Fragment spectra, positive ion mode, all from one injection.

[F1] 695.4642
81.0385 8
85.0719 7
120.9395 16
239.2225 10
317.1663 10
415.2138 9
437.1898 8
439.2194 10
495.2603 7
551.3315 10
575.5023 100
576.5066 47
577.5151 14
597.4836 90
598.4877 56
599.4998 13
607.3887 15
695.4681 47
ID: Probably PA 34:2, C37H69O8P, as [M+Na]+. Confidence 0.87. Retention time: 8.5 min.
Peak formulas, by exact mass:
- 575.5023 = C35H68NaO4+
- 597.4836 = C37H66NaO4+ (loss of H3PO4)
- 599.4998 = C37H68NaO4+ (loss of HO4P)
- 695.4681 = C37H69NaO8P+ precursor

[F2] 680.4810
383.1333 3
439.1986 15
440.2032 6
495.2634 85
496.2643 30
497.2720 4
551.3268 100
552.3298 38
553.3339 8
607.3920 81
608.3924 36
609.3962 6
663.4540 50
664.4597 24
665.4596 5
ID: Likely Tris(2,4-di-tert-butylphenyl)phosphate, CC(C)(C)c1ccc(OP(=O)(Oc2ccc(C(C)(C)C)cc2C(C)(C)C)Oc2ccc(C(C)(C)C)cc2C(C)(C)C)c(C(C)(C)C)c1 (C42H63O4P, [M+NH4]+). Confidence 0.83. Retention time: 8.5 min.
Peak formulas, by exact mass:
- 495.2634 = C30H40O4P+
- 551.3268 = C34H48O4P+
- 607.3920 = C38H56O4P+ (loss of C4H11N)
- 663.4540 = C42H64O4P+ (loss of NH3)
Chance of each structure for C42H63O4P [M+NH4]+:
- Tris(2,4-di-tert-butylphenyl)phosphate, CC(C)(C)c1ccc(OP(=O)(Oc2ccc(C(C)(C)C)cc2C(C)(C)C)Oc2ccc(C(C)(C)C)cc2C(C)(C)C)c(C(C)(C)C)c1, p=0.83
- none of these, p=0.17

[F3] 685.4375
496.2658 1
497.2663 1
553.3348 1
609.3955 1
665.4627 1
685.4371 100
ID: Best ion formula, uncertain: C42H63NaO4P+. This ion alone may not settle the call. Retention time: 8.5 min.

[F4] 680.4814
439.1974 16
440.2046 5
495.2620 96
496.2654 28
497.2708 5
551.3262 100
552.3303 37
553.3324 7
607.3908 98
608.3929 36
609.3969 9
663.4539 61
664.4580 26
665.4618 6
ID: Likely Tris(2,4-di-tert-butylphenyl)phosphate, CC(C)(C)c1ccc(OP(=O)(Oc2ccc(C(C)(C)C)cc2C(C)(C)C)Oc2ccc(C(C)(C)C)cc2C(C)(C)C)c(C(C)(C)C)c1 (C42H63O4P, [M+NH4]+). Confidence 0.80. Retention time: 8.5 min.
Peak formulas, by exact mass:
- 551.3262 = C34H48O4P+
- 607.3908 = C38H56O4P+ (loss of C4H11N)
- 663.4539 = C42H64O4P+ (loss of NH3)
Chance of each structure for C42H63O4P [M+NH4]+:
- Tris(2,4-di-tert-butylphenyl)phosphate, CC(C)(C)c1ccc(OP(=O)(Oc2ccc(C(C)(C)C)cc2C(C)(C)C)Oc2ccc(C(C)(C)C)cc2C(C)(C)C)c(C(C)(C)C)c1, p=0.80
- none of these, p=0.20

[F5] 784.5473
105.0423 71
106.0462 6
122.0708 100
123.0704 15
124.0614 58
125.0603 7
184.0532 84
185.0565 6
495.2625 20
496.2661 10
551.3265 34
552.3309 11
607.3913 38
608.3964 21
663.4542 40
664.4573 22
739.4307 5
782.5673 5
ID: Low-mass fragments fit 125.0603 C7H9O2+, 122.0708 C6H8N3+. No formula scored well. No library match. Retention time: 8.5 min.

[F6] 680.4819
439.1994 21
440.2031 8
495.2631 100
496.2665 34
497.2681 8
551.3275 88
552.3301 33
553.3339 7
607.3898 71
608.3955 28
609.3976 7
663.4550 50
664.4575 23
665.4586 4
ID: Best ion formula, uncertain: C42H67NO4P+. Confidence 0.86. Retention time: 8.5 min.
Peak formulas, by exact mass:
- 551.3275 = C34H48O4P+
- 607.3898 = C38H56O4P+ (loss of C4H11N)
- 663.4550 = C42H64O4P+ (loss of NH3)

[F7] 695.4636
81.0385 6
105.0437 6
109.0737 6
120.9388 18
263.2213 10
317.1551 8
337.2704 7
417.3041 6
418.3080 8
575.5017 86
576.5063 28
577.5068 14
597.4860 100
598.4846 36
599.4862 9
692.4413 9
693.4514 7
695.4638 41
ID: Probably PA 34:2, C37H69O8P, as [M+Na]+. Confidence 0.87. Retention time: 8.6 min.
Peak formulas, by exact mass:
- 263.2213 = C14H31O4+
- 337.2704 = C19H38NaO3+
- 575.5017 = C35H68NaO4+
- 597.4860 = C37H66NaO4+ (loss of H3PO4)
- 695.4638 = C37H69NaO8P+ precursor

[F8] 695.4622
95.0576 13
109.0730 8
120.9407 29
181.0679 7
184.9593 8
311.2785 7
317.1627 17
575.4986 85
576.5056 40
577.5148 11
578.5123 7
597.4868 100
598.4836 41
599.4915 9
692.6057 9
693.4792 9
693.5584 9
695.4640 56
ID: Probably PA 34:2, C37H69O8P, as [M+Na]+. Confidence 0.87. Retention time: 8.7 min.
Peak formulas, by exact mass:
- 575.4986 = C35H68NaO4+
- 597.4868 = C37H66NaO4+ (loss of H3PO4)
- 695.4640 = C37H69NaO8P+ precursor

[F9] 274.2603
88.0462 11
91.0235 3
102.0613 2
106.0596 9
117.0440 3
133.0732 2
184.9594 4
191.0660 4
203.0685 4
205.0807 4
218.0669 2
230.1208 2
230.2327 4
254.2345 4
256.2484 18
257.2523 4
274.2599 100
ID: Losses from the precursor: H2O to 256.2484. No formula scored well. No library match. Retention time: 8.8 min.

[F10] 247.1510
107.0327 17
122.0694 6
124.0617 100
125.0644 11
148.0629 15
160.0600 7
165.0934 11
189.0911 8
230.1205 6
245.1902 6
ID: No formula scored well. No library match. Retention time: 9.0 min.

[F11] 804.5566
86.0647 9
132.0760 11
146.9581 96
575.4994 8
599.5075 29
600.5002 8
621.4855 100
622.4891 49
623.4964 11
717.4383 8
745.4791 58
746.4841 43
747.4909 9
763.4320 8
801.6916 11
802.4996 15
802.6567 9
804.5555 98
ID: A weak lead: PC 36:4, C44H80NO8P, [M+Na]+. A better scan would help confirm this. Confidence 0.61. Retention time: 9.1 min.
Peak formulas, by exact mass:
- 575.4994 = C35H68NaO4+
- 599.5075 = C42H65NO+•
- 600.5002 = C38H66NO4+
- 745.4791 = C41H71NaO8P+ (loss of C3H9N)
- 746.4841 = C41H72NaO8P+•
- 747.4909 = C41H73NaO8P+ (loss of C3H7N)
- 804.5555 = C44H80NNaO8P+ precursor

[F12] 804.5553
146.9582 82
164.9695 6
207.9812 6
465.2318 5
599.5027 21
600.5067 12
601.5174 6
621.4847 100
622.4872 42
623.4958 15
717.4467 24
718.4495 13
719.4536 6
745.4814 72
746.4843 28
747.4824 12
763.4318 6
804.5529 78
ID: A weak lead: PC 36:4, C44H80NO8P, [M+Na]+. Confidence 0.67. Retention time: 9.2 min.
Peak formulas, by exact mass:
- 600.5067 = C33H72NNaO4P+
- 717.4467 = C39H67NaO8P+ (loss of C5H13N)
- 745.4814 = C41H71NaO8P+ (loss of C3H9N)
- 747.4824 = C40H71NNaO8P+•
- 804.5529 = C44H80NNaO8P+ precursor

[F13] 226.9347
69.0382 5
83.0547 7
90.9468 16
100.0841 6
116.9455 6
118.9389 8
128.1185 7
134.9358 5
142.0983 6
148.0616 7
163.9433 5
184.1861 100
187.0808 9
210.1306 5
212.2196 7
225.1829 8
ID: Likely inorganic or metal-containing ion. A better scan would help confirm this. Confidence 0.75. Retention time: 9.2 min.

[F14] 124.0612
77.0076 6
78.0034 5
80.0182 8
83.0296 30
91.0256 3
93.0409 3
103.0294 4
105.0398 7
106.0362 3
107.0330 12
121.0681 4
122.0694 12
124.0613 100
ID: Best ion formula, uncertain: C3H10NO4+. A better scan would help confirm this. Retention time: 9.3 min.

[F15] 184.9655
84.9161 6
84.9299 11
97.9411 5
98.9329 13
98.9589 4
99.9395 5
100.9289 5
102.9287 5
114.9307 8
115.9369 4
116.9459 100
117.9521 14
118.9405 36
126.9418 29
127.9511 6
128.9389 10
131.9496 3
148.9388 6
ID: Likely inorganic or metal-containing ion. Confidence 0.80. Retention time: 9.4 min.

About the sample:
Organism or sample type: Clitocybe odora
Acquired on: impact HD
Extract: methanol
Setting: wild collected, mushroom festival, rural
Material: mushroom fruiting body tissue
Title: Mount Pisgah Mushrooms 2019 Samples
Accession: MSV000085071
